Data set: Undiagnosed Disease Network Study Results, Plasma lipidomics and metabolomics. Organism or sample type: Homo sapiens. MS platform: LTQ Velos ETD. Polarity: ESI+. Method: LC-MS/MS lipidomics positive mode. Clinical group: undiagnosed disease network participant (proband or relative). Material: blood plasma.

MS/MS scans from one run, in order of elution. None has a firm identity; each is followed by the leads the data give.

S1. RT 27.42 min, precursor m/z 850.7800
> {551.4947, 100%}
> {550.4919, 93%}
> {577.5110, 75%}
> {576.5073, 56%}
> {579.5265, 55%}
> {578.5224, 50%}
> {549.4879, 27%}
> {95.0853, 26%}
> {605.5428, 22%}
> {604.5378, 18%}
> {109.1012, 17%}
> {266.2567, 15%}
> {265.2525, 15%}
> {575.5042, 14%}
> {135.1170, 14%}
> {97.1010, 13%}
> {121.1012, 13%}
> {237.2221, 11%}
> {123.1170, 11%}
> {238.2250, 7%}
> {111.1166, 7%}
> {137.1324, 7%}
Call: Tentative composition C53H102NO6+. The selected precursor is its M+2 isotope peak.

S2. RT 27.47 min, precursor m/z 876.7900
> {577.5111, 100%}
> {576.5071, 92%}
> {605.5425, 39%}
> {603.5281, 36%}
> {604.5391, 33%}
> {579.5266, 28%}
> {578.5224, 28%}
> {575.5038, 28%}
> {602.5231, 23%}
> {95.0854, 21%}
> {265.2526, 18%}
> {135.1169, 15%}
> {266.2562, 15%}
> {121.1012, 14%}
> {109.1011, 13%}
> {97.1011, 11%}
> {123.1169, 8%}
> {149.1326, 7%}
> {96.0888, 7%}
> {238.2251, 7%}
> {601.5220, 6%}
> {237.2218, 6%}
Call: Tentative composition C55H104NO6+. The selected precursor is its M+2 isotope peak.

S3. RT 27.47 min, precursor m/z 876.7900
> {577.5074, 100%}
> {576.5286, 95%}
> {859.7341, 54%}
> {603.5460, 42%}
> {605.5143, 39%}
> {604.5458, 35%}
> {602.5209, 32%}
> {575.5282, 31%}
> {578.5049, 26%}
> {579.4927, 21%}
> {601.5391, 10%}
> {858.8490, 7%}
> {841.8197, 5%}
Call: Tentative composition C55H104NO6+. The selected precursor is its M+2 isotope peak.

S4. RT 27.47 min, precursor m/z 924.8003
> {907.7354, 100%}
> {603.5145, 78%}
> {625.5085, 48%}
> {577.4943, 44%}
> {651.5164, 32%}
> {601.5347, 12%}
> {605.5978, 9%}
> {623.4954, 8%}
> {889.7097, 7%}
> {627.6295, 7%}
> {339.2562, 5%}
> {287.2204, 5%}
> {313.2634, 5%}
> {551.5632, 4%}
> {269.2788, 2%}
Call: Tentative composition C59H106NO6+. Some main peaks are unassigned, so the spectrum may be mixed.

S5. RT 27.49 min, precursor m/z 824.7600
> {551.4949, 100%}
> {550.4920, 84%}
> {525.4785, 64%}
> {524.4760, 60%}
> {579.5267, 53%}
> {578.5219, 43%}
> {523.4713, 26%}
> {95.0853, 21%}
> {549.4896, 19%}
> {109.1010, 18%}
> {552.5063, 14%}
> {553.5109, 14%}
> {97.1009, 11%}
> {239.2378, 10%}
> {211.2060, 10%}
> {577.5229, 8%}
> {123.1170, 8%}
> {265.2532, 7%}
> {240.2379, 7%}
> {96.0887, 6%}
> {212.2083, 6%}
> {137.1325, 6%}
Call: Tentative composition C51H100NO6+. The selected precursor is its M+2 isotope peak.

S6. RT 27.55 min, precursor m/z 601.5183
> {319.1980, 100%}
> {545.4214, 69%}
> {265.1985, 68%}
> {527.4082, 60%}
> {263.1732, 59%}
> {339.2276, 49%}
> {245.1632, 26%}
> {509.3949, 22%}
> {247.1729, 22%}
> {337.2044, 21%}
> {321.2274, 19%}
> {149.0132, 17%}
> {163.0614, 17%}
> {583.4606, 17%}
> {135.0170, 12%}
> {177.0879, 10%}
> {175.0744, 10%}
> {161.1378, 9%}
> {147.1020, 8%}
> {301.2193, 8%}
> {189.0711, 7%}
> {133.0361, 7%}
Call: Tentative composition C39H69O4+. A better scan would help confirm this. Some main peaks are unassigned, so the spectrum may be mixed.

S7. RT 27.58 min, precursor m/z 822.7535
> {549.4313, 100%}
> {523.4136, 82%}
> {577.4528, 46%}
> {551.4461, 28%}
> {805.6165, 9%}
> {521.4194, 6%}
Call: Tentative composition C51H100NO6+. A better scan would help confirm this. Some main peaks are unassigned, so the spectrum may be mixed.

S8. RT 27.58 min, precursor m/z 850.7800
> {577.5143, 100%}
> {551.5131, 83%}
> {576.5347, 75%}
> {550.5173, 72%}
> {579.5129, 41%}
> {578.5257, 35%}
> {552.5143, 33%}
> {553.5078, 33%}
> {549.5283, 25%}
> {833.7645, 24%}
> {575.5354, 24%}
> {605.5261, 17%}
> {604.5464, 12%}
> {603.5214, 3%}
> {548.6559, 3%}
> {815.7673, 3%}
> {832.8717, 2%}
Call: Tentative composition C53H102NO6+. The selected precursor is its M+2 isotope peak.

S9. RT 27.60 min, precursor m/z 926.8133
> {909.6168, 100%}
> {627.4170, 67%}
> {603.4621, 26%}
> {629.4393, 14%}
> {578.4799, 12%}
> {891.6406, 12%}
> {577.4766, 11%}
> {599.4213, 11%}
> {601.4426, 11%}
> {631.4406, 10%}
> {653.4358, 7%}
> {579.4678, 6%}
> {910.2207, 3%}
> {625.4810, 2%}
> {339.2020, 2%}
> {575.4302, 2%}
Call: Composition C59H108NO6+; not identified further. A better scan would help confirm this. Some main peaks are unassigned, so the spectrum may be mixed.

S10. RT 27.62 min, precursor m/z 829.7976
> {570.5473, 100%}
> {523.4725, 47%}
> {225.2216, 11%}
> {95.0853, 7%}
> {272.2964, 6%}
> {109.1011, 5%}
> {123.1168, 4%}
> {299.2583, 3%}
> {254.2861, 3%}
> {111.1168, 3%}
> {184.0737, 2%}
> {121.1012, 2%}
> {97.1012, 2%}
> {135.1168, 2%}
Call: By mass alone: 109.1011 C8H13+, 95.0853 C7H11+. No formula scored well. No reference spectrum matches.

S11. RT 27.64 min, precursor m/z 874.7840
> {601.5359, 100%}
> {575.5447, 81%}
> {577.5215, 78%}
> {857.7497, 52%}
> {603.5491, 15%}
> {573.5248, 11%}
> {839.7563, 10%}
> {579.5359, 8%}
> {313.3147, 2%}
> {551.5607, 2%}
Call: Tentative composition C55H104NO6+.

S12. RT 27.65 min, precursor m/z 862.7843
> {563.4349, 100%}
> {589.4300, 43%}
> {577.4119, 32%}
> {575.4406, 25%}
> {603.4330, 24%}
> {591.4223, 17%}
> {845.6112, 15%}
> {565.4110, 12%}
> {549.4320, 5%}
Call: Composition C54H104NO6+; not identified further. A better scan would help confirm this. Some main peaks are unassigned, so the spectrum may be mixed.

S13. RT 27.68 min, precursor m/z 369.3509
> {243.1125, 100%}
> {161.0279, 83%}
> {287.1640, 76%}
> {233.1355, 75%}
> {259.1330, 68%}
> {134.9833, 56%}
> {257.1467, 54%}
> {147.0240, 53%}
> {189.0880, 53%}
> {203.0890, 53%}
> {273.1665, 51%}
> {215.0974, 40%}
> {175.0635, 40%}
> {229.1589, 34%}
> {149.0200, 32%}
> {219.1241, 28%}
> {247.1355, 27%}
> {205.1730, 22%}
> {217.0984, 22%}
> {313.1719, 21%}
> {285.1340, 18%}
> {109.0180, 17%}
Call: Composition C27H45+; not identified further. A better scan would help confirm this. Some main peaks are unassigned, so the spectrum may be mixed.

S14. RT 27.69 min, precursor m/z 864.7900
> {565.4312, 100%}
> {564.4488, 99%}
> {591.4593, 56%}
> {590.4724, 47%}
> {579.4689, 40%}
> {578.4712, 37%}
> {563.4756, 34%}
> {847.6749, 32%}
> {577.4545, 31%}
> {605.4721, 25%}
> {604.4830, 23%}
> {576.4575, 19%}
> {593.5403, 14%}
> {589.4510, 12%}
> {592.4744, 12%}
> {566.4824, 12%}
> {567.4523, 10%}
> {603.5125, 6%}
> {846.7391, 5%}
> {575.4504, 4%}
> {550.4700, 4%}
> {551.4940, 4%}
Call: Tentative composition C54H104NO6+. The selected precursor is its M+2 isotope peak.

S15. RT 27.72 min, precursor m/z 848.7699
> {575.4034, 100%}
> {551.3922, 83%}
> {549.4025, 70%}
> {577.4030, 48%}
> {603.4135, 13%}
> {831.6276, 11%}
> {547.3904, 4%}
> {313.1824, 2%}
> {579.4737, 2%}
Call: Tentative composition C53H102NO6+. Some main peaks are unassigned, so the spectrum may be mixed.
